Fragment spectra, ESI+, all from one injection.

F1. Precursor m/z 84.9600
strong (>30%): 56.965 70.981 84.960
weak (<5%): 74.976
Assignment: Probably not a sample metabolite as such: calcium adduct ion, CaCHO2+. RT 1866 s.

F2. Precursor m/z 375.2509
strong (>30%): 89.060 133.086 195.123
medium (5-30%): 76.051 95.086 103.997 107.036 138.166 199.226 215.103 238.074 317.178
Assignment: Unassigned. RT 1873 s.

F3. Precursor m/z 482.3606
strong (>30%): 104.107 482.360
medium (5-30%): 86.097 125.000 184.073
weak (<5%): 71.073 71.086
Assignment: Probably LPC O-16:0, C24H52NO6P, as [M+H]+. RT 1886 s.

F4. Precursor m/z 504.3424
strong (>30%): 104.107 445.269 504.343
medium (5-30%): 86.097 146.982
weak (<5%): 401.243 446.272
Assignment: Losses from the precursor: C3H9N to 445.269. A weak lead: LPC O-16:0, C24H52NO6P, [M+Na]+. RT 1887 s.

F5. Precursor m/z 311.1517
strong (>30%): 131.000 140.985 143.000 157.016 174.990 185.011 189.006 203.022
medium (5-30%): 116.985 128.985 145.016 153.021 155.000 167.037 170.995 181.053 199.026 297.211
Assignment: No confident match or formula. RT 1887 s.

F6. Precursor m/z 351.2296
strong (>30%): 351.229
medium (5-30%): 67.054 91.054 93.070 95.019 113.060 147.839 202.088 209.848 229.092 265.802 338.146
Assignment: Ion formula probably C22H32NaO2+. RT 1890 s.

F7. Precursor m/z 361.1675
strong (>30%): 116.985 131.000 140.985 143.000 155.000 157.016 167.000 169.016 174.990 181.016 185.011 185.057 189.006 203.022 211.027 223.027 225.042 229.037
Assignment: Probably not a sample metabolite as such: nickel adduct ion, NiC17H34NOCl+. RT 1895 s.

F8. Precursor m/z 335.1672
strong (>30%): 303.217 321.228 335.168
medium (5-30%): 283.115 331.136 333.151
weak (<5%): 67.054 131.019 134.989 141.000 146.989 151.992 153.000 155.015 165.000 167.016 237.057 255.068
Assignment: Probably not a sample metabolite as such: iron adduct ion, FeC18H31O2+. This scan alone may not settle the call. RT 1902 s.

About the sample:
MS platform: Orbitrap ID-X
Preparation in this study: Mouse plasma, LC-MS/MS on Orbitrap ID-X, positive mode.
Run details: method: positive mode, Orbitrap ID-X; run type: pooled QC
Title: Snake Metabolomics bothrops Daboia
Accession: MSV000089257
